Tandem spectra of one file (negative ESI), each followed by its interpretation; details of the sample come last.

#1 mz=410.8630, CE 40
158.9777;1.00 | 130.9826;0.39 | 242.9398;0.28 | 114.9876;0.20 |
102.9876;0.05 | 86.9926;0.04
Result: Reads as inorganic or metal-containing ion. tR 1.2 min.

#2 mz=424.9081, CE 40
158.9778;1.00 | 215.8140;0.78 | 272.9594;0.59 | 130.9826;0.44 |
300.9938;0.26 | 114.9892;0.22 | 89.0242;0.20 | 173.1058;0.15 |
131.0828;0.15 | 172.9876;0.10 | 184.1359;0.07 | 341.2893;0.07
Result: Reads as inorganic or metal-containing ion. tR 1.2 min.

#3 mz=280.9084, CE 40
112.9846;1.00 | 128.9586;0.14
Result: Probably not a sample metabolite as such: salt cluster ion, C4H4O8NaK2-. tR 1.2 min.

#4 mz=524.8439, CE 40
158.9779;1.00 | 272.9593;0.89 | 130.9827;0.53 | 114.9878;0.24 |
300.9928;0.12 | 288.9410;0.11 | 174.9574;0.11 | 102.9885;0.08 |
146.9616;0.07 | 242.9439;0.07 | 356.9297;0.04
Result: Reads as inorganic or metal-containing ion. tR 1.2 min.

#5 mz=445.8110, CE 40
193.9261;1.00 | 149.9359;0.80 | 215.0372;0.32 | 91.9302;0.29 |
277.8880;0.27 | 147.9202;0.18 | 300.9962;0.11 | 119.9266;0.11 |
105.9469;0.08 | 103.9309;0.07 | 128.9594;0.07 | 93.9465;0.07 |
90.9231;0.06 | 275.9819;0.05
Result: Reads as inorganic or metal-containing ion. tR 1.2 min.

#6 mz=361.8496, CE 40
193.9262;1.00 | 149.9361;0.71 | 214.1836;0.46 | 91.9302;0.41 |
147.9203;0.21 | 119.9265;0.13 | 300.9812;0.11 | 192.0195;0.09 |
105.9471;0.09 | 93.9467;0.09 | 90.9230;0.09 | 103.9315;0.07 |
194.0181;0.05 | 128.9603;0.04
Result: Reads as inorganic or metal-containing ion. tR 1.2 min.

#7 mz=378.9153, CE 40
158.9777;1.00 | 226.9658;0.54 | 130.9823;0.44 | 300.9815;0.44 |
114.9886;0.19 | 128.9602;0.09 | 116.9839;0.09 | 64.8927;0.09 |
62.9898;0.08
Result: Reads as inorganic or metal-containing ion. tR 1.2 min.

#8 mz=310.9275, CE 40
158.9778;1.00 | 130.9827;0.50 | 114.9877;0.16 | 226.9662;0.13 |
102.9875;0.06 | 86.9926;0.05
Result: Reads as inorganic or metal-containing ion. tR 1.2 min.

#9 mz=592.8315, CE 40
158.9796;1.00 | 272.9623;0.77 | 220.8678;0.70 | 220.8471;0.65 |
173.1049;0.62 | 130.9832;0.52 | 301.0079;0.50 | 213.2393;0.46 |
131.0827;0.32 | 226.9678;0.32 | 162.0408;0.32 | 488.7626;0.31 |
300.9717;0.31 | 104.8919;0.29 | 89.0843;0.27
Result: Reads as inorganic or metal-containing ion. tR 1.2 min.

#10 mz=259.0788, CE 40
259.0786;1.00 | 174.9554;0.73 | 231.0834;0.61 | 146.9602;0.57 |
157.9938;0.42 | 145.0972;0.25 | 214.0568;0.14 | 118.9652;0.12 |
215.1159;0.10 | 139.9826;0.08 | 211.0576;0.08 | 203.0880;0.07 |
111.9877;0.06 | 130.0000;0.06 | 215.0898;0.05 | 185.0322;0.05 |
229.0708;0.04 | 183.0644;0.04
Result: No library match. No formula scored well. Mass differences fit CH3NO to 214.0568. tR 1.2 min.

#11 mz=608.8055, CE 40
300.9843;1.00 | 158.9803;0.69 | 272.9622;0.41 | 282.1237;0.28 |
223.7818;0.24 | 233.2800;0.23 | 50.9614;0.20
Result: Reads as inorganic or metal-containing ion. tR 1.2 min.

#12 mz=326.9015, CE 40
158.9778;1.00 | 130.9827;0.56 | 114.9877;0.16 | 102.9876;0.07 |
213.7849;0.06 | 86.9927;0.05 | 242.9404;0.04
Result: Reads as inorganic or metal-containing ion. tR 1.2 min.

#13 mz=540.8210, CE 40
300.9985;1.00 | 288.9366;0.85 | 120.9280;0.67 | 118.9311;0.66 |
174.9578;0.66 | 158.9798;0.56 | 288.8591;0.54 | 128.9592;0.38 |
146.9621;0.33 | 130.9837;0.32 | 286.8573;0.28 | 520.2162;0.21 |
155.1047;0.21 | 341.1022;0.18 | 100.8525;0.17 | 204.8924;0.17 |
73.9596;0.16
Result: Reads as inorganic or metal-containing ion. tR 1.2 min.

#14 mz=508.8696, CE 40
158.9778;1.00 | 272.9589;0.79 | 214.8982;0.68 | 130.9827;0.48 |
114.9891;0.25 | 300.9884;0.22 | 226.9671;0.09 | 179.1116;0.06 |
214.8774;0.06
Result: Reads as inorganic or metal-containing ion. tR 1.2 min.

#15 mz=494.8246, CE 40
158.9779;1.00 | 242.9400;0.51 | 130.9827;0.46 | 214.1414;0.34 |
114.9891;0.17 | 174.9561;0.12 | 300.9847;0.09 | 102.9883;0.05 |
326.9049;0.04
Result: Reads as inorganic or metal-containing ion. tR 1.2 min.

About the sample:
Sample origin: Triticum aestivum
Mass spectrometer: Thermo Q Exactive HF-X Orbitrap
Method: negative polarity, C18
Material: grain
Extract: 80% methanol
Strain: Zhengmai 7698
Sample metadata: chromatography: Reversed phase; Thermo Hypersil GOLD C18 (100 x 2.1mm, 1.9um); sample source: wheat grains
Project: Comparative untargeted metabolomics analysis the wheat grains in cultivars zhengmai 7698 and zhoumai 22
